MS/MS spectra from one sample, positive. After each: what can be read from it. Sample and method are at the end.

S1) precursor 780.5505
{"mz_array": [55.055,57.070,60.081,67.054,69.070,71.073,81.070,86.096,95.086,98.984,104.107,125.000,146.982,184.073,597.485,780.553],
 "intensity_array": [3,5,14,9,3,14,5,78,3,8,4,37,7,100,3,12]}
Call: A weak lead: PC 36:5, C44H78NO8P, [M+H]+. (p = 0.68). Retention time: 13.0 min.
Peak assignments: 780.553 C44H79NO8P+ precursor; 184.073 C5H15NO4P+; 125.000 C2H6O4P+; 104.107 C5H14NO+; 98.984 H4O4P+; 86.096 C5H12N+; 81.070 C6H9+; 67.054 C5H7+; 60.081 C3H10N+; 57.070 C4H9+

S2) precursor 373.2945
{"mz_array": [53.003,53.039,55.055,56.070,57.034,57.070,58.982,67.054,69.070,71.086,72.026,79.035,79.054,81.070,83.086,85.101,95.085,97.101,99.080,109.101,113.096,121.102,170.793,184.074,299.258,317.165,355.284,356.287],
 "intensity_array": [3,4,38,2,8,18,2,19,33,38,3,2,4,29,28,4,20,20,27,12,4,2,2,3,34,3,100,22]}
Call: A weak lead: MG 18:1;O, C21H40O5, [M+H]+. (p = 0.91). Retention time: 13.1 min.
Peak assignments: 355.284 C21H39O4+ loss of H2O; 299.258 C18H35O3+ loss of C3H6O2; 113.096 C7H13O+; 109.101 C8H13+; 99.080 C6H11O+; 97.101 C7H13+; 95.085 C7H11+; 83.086 C6H11+; 81.070 C6H9+; 71.086 C5H11+; 69.070 C5H9+; 67.054 C5H7+; 57.070 C4H9+; 57.034 C3H5O+; 55.055 C4H7+; 53.039 C4H5+

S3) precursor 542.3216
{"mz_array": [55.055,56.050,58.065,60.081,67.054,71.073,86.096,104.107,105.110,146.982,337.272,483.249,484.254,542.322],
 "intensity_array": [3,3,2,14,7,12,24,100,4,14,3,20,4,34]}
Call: C26H50NNaO7P+; most likely C26H50NO7P as [M+Na]+. No structure assigned. Class: Glycerophospholipids. (p = 0.97). Retention time: 13.2 min.
Peak assignments: 542.322 C26H50NNaO7P+ precursor; 483.249 C23H41NaO7P+ loss of C3H9N; 146.982 C2H5NaO4P+; 104.107 C5H14NO+; 86.096 C5H12N+; 67.054 C5H7+; 60.081 C3H10N+

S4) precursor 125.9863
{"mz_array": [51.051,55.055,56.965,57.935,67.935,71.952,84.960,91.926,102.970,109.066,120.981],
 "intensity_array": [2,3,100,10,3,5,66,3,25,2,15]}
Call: Likely inorganic or metal-containing ion. (p = 0.80). Retention time: 13.1 min.

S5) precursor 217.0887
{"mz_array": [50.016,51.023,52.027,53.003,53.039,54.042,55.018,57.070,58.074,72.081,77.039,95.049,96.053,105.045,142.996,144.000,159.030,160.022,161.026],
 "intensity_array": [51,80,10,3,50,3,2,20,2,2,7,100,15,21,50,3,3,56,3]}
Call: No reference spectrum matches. No confident formula. Fragments with one fitting formula: 95.049 C6H7O+, 57.070 C4H9+, 53.039 C4H5+, 51.023 C4H3+. Retention time: 13.2 min.

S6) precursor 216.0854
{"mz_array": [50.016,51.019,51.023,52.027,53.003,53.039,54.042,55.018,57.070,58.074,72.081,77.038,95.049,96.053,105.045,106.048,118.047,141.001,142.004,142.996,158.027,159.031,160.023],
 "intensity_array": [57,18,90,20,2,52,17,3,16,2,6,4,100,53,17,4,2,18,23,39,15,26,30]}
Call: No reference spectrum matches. No confident formula. Precursor loses C4H8 to 160.023. Fragments with one fitting formula: 105.045 C6H5N2+, 95.049 C6H7O+, 72.081 C4H10N+, 57.070 C4H9+, 53.039 C4H5+, 51.023 C4H3+. Retention time: 13.1 min.

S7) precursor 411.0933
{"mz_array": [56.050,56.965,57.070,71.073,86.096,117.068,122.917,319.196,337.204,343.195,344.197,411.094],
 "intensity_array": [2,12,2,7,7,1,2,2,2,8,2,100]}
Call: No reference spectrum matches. No confident formula. Fragments with one fitting formula: 86.096 C5H12N+, 57.070 C4H9+, 56.050 C3H6N+. Retention time: 13.1 min.

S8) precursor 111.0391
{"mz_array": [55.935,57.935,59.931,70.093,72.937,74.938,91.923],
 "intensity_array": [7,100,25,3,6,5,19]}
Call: Likely inorganic or metal-containing ion. (p = 0.80). Retention time: 13.0 min.

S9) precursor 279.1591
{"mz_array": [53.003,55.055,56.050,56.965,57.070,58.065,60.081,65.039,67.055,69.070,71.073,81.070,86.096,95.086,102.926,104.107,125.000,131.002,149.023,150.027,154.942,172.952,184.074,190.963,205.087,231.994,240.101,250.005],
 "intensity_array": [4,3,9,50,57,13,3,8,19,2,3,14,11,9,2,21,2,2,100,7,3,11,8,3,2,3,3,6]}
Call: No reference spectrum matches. No confident formula. Fragments with one fitting formula: 104.107 C5H14NO+, 95.086 C7H11+, 86.096 C5H12N+, 81.070 C6H9+, 67.055 C5H7+, 65.039 C5H5+, 58.065 C3H8N+, 57.070 C4H9+, 56.050 C3H6N+. Retention time: 13.2 min.

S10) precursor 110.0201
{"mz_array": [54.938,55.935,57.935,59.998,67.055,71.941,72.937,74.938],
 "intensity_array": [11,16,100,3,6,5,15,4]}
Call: Likely inorganic or metal-containing ion. (p = 0.80). Retention time: 13.1 min.

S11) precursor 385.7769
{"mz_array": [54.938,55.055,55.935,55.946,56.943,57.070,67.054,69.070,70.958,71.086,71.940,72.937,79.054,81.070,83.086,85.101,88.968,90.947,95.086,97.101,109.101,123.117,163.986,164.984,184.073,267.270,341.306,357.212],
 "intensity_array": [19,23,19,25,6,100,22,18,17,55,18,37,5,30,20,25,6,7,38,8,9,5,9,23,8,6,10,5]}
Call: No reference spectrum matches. No confident formula. Fragments with one fitting formula: 123.117 C9H15+, 109.101 C8H13+, 97.101 C7H13+, 95.086 C7H11+, 85.101 C6H13+, 83.086 C6H11+, 81.070 C6H9+, 79.054 C6H7+, 71.086 C5H11+, 69.070 C5H9+, 67.054 C5H7+, 57.070 C4H9+, 55.055 C4H7+. Retention time: 13.0 min.

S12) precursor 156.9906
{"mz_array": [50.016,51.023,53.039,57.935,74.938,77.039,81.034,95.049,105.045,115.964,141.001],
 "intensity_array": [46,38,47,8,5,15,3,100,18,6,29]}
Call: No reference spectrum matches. No confident formula. Retention time: 13.2 min.

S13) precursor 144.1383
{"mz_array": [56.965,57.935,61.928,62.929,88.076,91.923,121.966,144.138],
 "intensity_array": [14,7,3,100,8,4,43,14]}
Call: Composition C8H18NO+; not identified further. A better scan would help confirm this. Some main peaks are unassigned, so the spectrum may be mixed. Retention time: 13.1 min.

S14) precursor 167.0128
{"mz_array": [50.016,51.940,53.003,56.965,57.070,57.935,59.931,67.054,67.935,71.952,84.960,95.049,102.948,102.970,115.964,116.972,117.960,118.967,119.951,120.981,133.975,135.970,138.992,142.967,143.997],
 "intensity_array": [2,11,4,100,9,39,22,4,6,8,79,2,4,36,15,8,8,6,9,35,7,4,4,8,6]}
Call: Likely inorganic or metal-containing ion. (p = 0.80). Retention time: 13.2 min.

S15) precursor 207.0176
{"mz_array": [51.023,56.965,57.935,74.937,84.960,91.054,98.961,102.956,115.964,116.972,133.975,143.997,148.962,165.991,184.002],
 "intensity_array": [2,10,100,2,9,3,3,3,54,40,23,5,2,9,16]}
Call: Likely inorganic or metal-containing ion. (p = 0.80). Retention time: 13.2 min.

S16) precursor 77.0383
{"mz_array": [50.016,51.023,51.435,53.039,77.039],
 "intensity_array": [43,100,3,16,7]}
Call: Tentative composition C6H5+. (p = 0.67). Retention time: 13.1 min.
Peak assignments: 77.039 C6H5+ precursor; 51.023 C4H3+ loss of C2H2; 50.016 C4H2+•
Candidates for C6H6O [M+H-H2O]+, with the chance of each: 0.39 Phenol, Oc1ccccc1; 0.61 none of these

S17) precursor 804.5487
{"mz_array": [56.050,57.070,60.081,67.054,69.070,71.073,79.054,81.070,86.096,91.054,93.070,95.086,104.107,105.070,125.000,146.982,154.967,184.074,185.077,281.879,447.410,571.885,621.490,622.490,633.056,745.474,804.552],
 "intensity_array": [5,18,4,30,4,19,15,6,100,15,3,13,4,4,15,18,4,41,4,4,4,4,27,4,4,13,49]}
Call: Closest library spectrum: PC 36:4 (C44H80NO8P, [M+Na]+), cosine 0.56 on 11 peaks; too weak to name it. No confident formula. Precursor loses C3H9N to 745.474. Fragments with one fitting formula: 95.086 C7H11+, 91.054 C7H7+, 86.096 C5H12N+, 81.070 C6H9+, 79.054 C6H7+, 67.054 C5H7+, 57.070 C4H9+, 56.050 C3H6N+. Retention time: 13.1 min.

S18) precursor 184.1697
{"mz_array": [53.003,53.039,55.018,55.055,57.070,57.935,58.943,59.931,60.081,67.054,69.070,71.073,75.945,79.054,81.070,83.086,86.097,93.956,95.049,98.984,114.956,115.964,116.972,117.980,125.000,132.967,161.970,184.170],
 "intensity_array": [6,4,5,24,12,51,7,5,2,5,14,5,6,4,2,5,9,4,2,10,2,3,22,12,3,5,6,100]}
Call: Tentative composition C11H22NO+. Retention time: 13.0 min.

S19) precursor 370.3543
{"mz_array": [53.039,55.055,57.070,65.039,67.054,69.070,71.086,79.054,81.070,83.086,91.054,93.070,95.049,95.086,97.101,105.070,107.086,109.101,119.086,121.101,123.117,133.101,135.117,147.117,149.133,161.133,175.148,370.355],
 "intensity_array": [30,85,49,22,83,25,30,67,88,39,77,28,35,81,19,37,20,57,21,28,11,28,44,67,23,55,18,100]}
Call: Composition C27H45+; not identified further. The selected precursor is its M+1 isotope peak. (p = 0.96). Retention time: 13.1 min.

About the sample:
Source: Homo sapiens
Mass spectrometer: Q Exactive
Material: plasma
Clinical group: first episode psychosis
Study: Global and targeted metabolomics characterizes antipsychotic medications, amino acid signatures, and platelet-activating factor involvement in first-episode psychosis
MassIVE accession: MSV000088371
